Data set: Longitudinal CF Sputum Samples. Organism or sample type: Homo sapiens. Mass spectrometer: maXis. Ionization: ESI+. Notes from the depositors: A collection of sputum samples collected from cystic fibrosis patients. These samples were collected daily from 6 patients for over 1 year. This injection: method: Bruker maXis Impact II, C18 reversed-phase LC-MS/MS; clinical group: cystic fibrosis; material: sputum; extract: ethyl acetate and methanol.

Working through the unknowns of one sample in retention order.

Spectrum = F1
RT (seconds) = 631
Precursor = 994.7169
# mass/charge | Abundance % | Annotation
179.109 | 9 | 
341.151 | 7 | 
365.236 | 7 | C24H31NO2+•
538.573 | 7 | 
603.513 | 7 | 
647.416 | 7 | 
725.552 | 13 | 
726.568 | 10 | C38H80NO11+
753.555 | 8 | 
756.561 | 11 | 
782.562 | 14 | C40H80NO13+
790.576 | 9 | C44H81NNaO9+
990.776 | 10 | 
994.717 | 100 | C54H101NNaO13+ (precursor)
-> Probably Hex2Cer 42:2;O2, C54H101NO13, as [M+Na]+. Another ion of the same compound would help confirm this.

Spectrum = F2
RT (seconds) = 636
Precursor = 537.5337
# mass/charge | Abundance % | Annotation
254.244 | 4 | 
281.295 | 16 | C18H37N2+
282.279 | 100 | C18H36NO+
283.281 | 20 | 
299.304 | 11 | C18H39N2O+
300.310 | 4 | 
-> [M+H]+ of C34H68N2O2; a weak lead is N-[2-(hexadecanoylamino)ethyl]hexadecanamide, CCCCCCCCCCCCCCCC(=O)NCCNC(=O)CCCCCCCCCCCCCCC or something close to it. This scan alone may not settle the call.
Structure candidates for C34H68N2O2 [M+H]+, most likely first: N-[2-(hexadecanoylamino)ethyl]hexadecanamide, CCCCCCCCCCCCCCCC(=O)NCCNC(=O)CCCCCCCCCCCCCCC: 0.59; something else: 0.41

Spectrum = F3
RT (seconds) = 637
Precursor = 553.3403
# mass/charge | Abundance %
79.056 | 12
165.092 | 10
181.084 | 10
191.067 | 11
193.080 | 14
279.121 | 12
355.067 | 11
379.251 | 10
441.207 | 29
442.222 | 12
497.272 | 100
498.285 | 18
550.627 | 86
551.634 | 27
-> Best ion formula, uncertain: C32H51NaO4P+. Another ion of the same compound would help confirm this. Much of the strong signal is not assigned to this ion.

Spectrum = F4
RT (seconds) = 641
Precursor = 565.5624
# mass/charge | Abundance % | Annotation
121.099 | 11 | 
143.065 | 10 | 
163.093 | 9 | 
273.108 | 8 | 
281.294 | 20 | C18H37N2+
282.279 | 90 | C18H36NO+
283.285 | 28 | 
299.311 | 12 | 
300.305 | 9 | 
309.320 | 8 | 
310.309 | 100 | C20H40NO+
311.310 | 17 | 
346.165 | 9 | 
562.539 | 9 | 
-> [M+H]+ of C36H72N2O2; a weak lead is N-[2-(hexadecanoylamino)ethyl]octadecanamide, CCCCCCCCCCCCCCCCCC(=O)NCCNC(=O)CCCCCCCCCCCCCCC or something close to it. This scan alone may not settle the call.
Structure candidates for C36H72N2O2 [M+H]+, most likely first: N-[2-(hexadecanoylamino)ethyl]octadecanamide, CCCCCCCCCCCCCCCCCC(=O)NCCNC(=O)CCCCCCCCCCCCCCC: 0.65; something else: 0.35

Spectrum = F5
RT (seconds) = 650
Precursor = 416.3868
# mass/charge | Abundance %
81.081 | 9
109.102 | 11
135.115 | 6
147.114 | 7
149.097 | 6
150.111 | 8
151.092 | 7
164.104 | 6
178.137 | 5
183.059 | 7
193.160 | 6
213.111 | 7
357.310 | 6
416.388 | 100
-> Best ion formula, uncertain: C28H50NO+. This scan alone may not settle the call.

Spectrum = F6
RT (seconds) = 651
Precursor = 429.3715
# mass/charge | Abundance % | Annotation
137.095 | 9 | C9H13O+
149.095 | 14 | C10H13O+
163.111 | 14 | C11H15O+
165.090 | 100 | C10H13O2+
166.098 | 11 | C10H14O2+•
175.111 | 12 | C12H15O+
177.090 | 20 | C11H13O2+
177.123 | 7 | 
179.104 | 22 | 
191.107 | 33 | C12H15O2+
205.121 | 25 | C13H17O2+
219.141 | 12 | 
233.154 | 10 | C15H21O2+
429.370 | 8 | C29H49O2+ (precursor)
-> C29H49O2+; most likely C29H48O2 as [M+H]+. No structure assigned.
Structure candidates for C29H48O2 [M+H]+, most likely first: C=C(C)CCCC(C)CCCC(C)CCCC1(C)CCc2c(C)c(O)c(C)c(C)c2O1: 0.28; Cc1c(C)c2c(c(C)c1O)CCC(C)(CCCC(C)CCCC(C)CCC1CC1C)O2: 0.04; C=C(C)C(CCC(C)CCCC(C)C)CCC1(C)CCc2c(C)c(O)c(C)c(C)c2O1: 0.03; something else: 0.65

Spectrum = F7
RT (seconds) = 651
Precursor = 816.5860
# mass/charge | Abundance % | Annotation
146.983 | 3 | 
184.073 | 100 | 
185.077 | 4 | 
611.538 | 4 | 
633.525 | 5 | C43H69O3+
634.534 | 4 | 
757.513 | 20 | C43H75NaO7P+ (loss of C3H9N)
758.517 | 10 | C43H76NaO7P+•
759.523 | 4 | 
816.590 | 15 | C46H84NNaO7P+ (precursor)
-> Best ion formula, uncertain: C46H84NNaO7P+. Class: Glycerophospholipids.

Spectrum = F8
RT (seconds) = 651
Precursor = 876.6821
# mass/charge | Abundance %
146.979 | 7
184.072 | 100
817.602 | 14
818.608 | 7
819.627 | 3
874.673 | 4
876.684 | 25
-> Lipid PC O-44:6 (C52H94NO7P, [M+H]+); chains and positions are not fixed. This scan alone may not settle the call.
